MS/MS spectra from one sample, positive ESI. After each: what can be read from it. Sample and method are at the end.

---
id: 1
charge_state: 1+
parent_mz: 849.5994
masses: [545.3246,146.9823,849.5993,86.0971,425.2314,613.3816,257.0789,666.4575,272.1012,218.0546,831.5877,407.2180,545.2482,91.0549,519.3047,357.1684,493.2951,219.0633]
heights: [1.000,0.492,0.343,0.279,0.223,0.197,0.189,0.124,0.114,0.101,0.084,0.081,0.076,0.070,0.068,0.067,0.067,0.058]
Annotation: Small ions: 91.0549 C7H7+, 86.0971 C5H12N+. Commonly read as 86.0971 (leucine or isoleucine immonium), though other structures fit. It comes off at 1556 s.

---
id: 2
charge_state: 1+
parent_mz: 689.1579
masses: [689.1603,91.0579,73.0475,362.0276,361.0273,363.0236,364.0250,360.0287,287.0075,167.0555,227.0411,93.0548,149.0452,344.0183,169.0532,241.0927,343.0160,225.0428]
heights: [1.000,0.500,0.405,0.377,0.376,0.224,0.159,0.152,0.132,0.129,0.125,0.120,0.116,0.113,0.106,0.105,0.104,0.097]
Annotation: Small ions: 149.0452 C5H9O5+, 93.0548 C3H9O3+. It comes off at 1549 s.

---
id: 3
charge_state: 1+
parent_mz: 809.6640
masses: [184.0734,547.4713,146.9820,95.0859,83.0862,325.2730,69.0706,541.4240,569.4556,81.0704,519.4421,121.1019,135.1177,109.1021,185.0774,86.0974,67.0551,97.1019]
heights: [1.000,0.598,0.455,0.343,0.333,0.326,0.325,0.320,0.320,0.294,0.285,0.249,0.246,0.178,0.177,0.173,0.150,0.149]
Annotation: Small ions: 135.1177 C10H15+, 121.1019 C9H13+, 109.1021 C8H13+, 97.1019 C7H13+, 95.0859 C7H11+, 83.0862 C6H11+, 81.0704 C6H9+, 69.0706 C5H9+. It comes off at 1640 s.

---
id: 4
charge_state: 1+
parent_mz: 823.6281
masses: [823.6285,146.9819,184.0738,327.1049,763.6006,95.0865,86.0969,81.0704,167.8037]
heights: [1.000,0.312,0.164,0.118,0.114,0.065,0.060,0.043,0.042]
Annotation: Small ions: 86.0969 C5H12N+, 81.0704 C6H9+. It comes off at 1584 s.

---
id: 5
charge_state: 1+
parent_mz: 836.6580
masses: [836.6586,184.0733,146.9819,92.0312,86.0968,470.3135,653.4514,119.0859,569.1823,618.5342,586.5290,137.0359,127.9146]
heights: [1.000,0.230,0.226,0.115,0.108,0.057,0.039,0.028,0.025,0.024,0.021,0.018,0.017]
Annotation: Small ions: 119.0859 C9H11+, 86.0968 C5H12N+. It comes off at 1678 s.

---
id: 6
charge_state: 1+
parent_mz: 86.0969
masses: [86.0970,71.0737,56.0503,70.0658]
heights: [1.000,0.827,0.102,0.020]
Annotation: Tentative composition C5H12N+. It comes off at 1519 s.
Candidates, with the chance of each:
n,n,n-trimethylethenaminium, C=C[N+](C)(C)C as [M]+, p=0.17
diethyl(methanidylidene)azanium, [CH-]=[N+](CC)CC as [M+H]+, p=0.07
N-ethenyl-N-methylethanamine, C=CN(C)CC as [M+H]+, p=0.03
none of these, p=0.73
Peak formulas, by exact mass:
m/z 56.0503 C3H6N+ (C2H6 lost)
m/z 86.0970 precursor

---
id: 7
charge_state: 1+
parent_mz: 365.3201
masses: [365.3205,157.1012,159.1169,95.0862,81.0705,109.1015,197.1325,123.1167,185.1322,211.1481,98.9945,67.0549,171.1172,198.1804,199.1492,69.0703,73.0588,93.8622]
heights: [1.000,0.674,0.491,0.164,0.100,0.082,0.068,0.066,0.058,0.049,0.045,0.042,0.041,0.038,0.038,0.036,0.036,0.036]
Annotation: Tentative composition C27H41+. It comes off at 1600 s.
Peak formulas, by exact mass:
m/z 67.0549 C5H7+
m/z 69.0703 C5H9+
m/z 81.0705 C6H9+
m/z 95.0862 C7H11+
m/z 109.1015 C8H13+
m/z 123.1167 C9H15+
m/z 157.1012 C12H13+
m/z 159.1169 C12H15+
m/z 171.1172 C13H15+
m/z 197.1325 C15H17+
m/z 199.1492 C15H19+
m/z 211.1481 C16H19+
m/z 365.3205 precursor

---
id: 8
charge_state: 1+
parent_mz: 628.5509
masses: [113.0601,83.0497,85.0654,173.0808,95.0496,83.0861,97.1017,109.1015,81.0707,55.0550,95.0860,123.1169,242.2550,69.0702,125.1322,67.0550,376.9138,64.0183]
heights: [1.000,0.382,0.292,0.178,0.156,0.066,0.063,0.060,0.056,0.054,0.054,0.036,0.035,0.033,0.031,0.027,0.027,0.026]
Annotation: C37H74NO6+; most likely C37H70O6 as [M+NH4]+. No structure assigned. It comes off at 1535 s.
Peak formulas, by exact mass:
m/z 55.0550 C4H7+
m/z 81.0707 C6H9+
m/z 83.0497 C5H7O+
m/z 83.0861 C6H11+
m/z 85.0654 C5H9O+
m/z 95.0496 C6H7O+
m/z 95.0860 C7H11+
m/z 97.1017 C7H13+
m/z 109.1015 C8H13+
m/z 113.0601 C6H9O2+
m/z 173.0808 C8H13O4+

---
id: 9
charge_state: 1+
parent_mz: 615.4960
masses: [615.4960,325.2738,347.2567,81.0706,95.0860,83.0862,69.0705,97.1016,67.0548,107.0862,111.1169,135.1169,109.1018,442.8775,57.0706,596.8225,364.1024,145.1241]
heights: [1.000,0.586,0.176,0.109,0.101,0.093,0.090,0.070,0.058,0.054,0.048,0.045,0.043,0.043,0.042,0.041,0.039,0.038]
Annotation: Small ions: 135.1169 C10H15+, 111.1169 C8H15+, 109.1018 C8H13+, 107.0862 C8H11+, 97.1016 C7H13+, 95.0860 C7H11+, 83.0862 C6H11+, 81.0706 C6H9+, 69.0705 C5H9+, 67.0548 C5H7+, 57.0706 C4H9+. It comes off at 1581 s.

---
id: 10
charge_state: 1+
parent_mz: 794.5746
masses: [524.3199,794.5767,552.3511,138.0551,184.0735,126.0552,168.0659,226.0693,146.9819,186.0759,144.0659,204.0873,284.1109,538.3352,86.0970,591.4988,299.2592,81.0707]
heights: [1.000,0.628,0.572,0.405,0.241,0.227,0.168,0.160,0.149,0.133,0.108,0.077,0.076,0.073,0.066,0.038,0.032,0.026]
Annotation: Small ions: 168.0659 C8H10NO3+, 144.0659 C6H10NO3+, 138.0551 C7H8NO2+, 126.0552 C6H8NO2+, 86.0970 C5H12N+. It comes off at 1528 s.

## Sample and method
Sample origin: Caenorhabditis elegans
Acquired on: Q Exactive HF
Preparation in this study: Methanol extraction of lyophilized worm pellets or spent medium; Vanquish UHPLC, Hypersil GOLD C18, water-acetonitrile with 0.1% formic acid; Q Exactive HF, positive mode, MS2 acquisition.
Run details: genotype: glo-1 null mutant; method: MS2 acquisition: top5; material: worm body (endo-metabolome)
Project: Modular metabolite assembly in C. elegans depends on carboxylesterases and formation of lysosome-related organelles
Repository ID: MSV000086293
